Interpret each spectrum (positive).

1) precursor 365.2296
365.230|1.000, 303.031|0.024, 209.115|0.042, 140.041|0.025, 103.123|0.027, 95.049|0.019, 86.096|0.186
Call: Low-mass fragments fit 103.123 C5H15N2+, 86.096 C5H12N+. Often a marker: 86.096 (leucine or isoleucine immonium); isomers are possible. No confident formula. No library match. Elutes at 6.0 min.

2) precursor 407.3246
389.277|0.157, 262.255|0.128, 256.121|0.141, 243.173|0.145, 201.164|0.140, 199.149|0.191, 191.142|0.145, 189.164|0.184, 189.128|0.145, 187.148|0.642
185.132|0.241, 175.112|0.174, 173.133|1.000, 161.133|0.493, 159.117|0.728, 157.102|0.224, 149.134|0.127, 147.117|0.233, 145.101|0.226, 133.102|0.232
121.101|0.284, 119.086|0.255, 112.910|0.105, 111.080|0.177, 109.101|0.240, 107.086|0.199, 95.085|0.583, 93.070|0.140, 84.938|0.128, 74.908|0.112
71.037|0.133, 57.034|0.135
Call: Low-mass fragments fit 173.133 C13H17+, 161.133 C12H17+, 159.117 C12H15+, 157.102 C12H13+, 147.117 C11H15+, 145.101 C11H13+, 133.102 C10H13+, 121.101 C9H13+, 119.086 C9H11+, 109.101 C8H13+, 107.086 C8H11+, 95.085 C7H11+, 93.070 C7H9+, 57.034 C3H5O+. Ranked ion formulas (unconfirmed): C24H43N2O3+ (score 0.26, explains 93%). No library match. Elutes at 4.9 min.

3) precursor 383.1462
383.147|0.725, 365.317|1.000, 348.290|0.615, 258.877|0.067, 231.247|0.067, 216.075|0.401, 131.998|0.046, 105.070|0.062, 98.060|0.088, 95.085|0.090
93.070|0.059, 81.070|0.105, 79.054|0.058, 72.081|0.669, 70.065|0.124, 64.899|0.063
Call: Low-mass fragments fit 105.070 C8H9+, 98.060 C5H8NO+, 95.085 C7H11+, 93.070 C7H9+, 81.070 C6H9+, 79.054 C6H7+, 72.081 C4H10N+, 70.065 C4H8N+. No confident formula. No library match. Elutes at 4.6 min.

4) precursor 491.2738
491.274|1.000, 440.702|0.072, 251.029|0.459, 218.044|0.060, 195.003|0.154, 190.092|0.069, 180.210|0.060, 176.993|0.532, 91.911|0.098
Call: Tentatively the lipid LPG O-16:1 (C22H45O8P, [M+Na]+). A better scan would help confirm this. Elutes at 6.6 min.
Peak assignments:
- 176.993: C3H7NaO5P+
- 195.003: C3H9NaO6P+
- 251.029: C6H13NaO7P+
- 491.274: C22H45NaO8P+ precursor

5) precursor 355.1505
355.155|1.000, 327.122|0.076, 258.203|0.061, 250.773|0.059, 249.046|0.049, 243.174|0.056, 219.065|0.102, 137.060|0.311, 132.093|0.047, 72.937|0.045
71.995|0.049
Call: Ranked ion formulas (unconfirmed): C19H24NaO5+ (score 0.09, explains 58%). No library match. Elutes at 3.5 min.

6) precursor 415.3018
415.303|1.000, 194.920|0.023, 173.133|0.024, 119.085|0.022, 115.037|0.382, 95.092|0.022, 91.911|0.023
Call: Low-mass fragments fit 173.133 C13H17+, 119.085 C9H11+. No confident formula. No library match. Elutes at 6.3 min.

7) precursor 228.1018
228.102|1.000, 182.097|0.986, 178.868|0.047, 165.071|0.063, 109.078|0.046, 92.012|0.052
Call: Ion C14H14NO2+, likely [M+H]+ of C14H13NO2; structure open. Elutes at 3.7 min.
Peak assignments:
- 165.071: C13H9+ (loss of CH5NO2)
- 182.097: C13H12N+ (loss of CH2O2)
- 228.102: C14H14NO2+ precursor

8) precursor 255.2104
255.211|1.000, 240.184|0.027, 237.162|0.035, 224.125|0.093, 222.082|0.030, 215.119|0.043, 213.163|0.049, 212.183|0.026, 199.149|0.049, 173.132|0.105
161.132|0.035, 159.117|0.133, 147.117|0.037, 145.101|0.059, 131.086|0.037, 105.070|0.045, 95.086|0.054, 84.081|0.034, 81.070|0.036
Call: Precursor loses C3H6 to 213.163, C4H8 to 199.149. Low-mass fragments fit 173.132 C13H17+, 161.132 C12H17+, 159.117 C12H15+, 147.117 C11H15+, 145.101 C11H13+, 131.086 C10H11+, 105.070 C8H9+, 95.086 C7H11+, 81.070 C6H9+. No confident formula. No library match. Elutes at 4.5 min.

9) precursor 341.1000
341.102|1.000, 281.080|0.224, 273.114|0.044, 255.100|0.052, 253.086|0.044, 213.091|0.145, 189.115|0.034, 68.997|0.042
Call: Precursor loses C2H4O2 to 281.080, C3H2O3 to 255.100. No confident formula. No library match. Elutes at 3.7 min.

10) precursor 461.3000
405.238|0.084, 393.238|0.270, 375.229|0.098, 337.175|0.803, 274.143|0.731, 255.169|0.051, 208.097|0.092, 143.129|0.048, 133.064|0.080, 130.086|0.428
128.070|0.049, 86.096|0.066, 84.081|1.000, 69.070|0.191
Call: Ion C26H41N2O5+, likely [M+H]+ of C26H40N2O5; structure open. Elutes at 4.7 min.
Peak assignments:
- 69.070: C5H9+
- 84.081: C5H10N+
- 86.096: C5H12N+
- 128.070: C6H10NO2+
- 130.086: C6H12NO2+
- 133.064: C9H9O+
- 208.097: C11H14NO3+
- 274.143: C16H20NO3+
- 337.175: C17H25N2O5+
- 375.229: C21H31N2O4+ (loss of C5H10O)
- 393.238: C21H33N2O5+ (loss of C5H8)
- 405.238: C22H33N2O5+ (loss of C4H8)

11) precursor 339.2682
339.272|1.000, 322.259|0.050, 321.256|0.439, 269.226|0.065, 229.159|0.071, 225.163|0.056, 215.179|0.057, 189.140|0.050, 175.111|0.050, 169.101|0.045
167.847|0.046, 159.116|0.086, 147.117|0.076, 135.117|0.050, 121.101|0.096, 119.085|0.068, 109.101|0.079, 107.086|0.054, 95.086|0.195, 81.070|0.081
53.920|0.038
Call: Low-mass fragments fit 169.101 C13H13+, 159.116 C12H15+, 147.117 C11H15+, 135.117 C10H15+, 121.101 C9H13+, 119.085 C9H11+, 109.101 C8H13+, 107.086 C8H11+, 95.086 C7H11+, 81.070 C6H9+. No confident formula. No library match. Elutes at 5.4 min.

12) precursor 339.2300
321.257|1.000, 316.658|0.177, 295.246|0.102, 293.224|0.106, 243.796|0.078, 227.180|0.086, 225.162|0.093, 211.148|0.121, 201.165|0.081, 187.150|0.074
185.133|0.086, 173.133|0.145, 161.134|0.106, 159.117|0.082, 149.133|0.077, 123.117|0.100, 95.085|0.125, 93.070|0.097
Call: Precursor loses CH2O2 to 293.224. Low-mass fragments fit 173.133 C13H17+, 159.117 C12H15+, 149.133 C11H17+, 123.117 C9H15+, 95.085 C7H11+, 93.070 C7H9+. No confident formula. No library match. Elutes at 5.1 min.

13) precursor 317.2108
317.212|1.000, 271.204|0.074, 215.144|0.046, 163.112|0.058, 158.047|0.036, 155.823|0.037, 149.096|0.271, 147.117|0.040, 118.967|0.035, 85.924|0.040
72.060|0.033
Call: Ion C20H29O3+, likely [M+H]+ of C20H28O3; structure open. Elutes at 5.9 min.
Ranked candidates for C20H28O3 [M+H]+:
- 39% 12-Hydroxydehydroabietic Acid, CC(C)c1cc2c(cc1O)C1(C)CCCC(C)(C(=O)O)C1CC2
- 6% 4beta-Carboxy-19-nortotarol, CC(C)c1c(O)ccc2c1CCC1C(C)(C(=O)O)CCCC21C
- 3% Inumakoic acid, CC(C)c1ccc(O)c2c1CCC1C(C)(C(=O)O)CCCC21C
- 52% not listed
Peak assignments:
- 147.117: C11H15+
- 149.096: C10H13O+
- 163.112: C11H15O+
- 317.212: C20H29O3+ precursor

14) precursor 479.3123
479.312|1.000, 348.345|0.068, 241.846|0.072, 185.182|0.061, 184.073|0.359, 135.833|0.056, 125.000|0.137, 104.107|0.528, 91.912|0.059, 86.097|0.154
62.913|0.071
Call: Low-mass fragments fit 104.107 C5H14NO+, 86.097 C5H12N+. Often a marker: 104.107 (choline); isomers are possible. No confident formula. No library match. Elutes at 6.4 min.

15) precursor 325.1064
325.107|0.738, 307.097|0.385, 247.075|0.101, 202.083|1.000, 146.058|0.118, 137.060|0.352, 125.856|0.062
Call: Ion formula probably C19H17O5+. Elutes at 3.6 min.

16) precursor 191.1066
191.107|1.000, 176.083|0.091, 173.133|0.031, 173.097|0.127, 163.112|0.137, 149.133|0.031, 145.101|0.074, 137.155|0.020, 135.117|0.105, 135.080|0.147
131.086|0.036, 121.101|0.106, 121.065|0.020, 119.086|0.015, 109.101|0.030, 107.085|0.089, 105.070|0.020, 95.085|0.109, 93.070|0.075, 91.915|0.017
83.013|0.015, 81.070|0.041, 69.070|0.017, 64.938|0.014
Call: Ion formula C12H15O2+; adduct and structure open. A better scan would help confirm this. Elutes at 5.3 min.
Peak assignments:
- 69.070: C5H9+
- 81.070: C6H9+
- 83.013: C4H3O2+
- 93.070: C7H9+ (loss of C5H6O2)
- 95.085: C7H11+ (loss of C5H4O2)
- 105.070: C8H9+ (loss of C4H6O2)
- 107.085: C8H11+ (loss of C4H4O2)
- 109.101: C8H13+ (loss of C4H2O2)
- 119.086: C9H11+ (loss of C3H4O2)
- 121.065: C8H9O+ (loss of C4H6O)
- 121.101: C9H13+ (loss of C3H2O2)
- 131.086: C10H11+ (loss of C2H4O2)
- 135.080: C9H11O+ (loss of C3H4O)
- 135.117: C10H15+ (loss of C2O2)
- 145.101: C11H13+ (loss of CH2O2)
- 163.112: C11H15O+ (loss of CO)
- 173.097: C12H13O+ (loss of H2O)
- 176.083: C11H12O2+•
- 191.107: C12H15O2+ precursor

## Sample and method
Species: Mus musculus
Mass spectrometer: Q Exactive
Latitude and longitude as deposited: 40.10 N, 107.25 W
Setting: chronic disruption of rhythms
Treatment: vehicle (borate-buffered saline)
Social defeat: SD
Strain: C57BL/6N
Time: day 48
Method: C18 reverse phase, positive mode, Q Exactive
Material: feces
Study: ONR Primary - Stool
Tags: GNPS, stool, sleep, metabolomics
Accession: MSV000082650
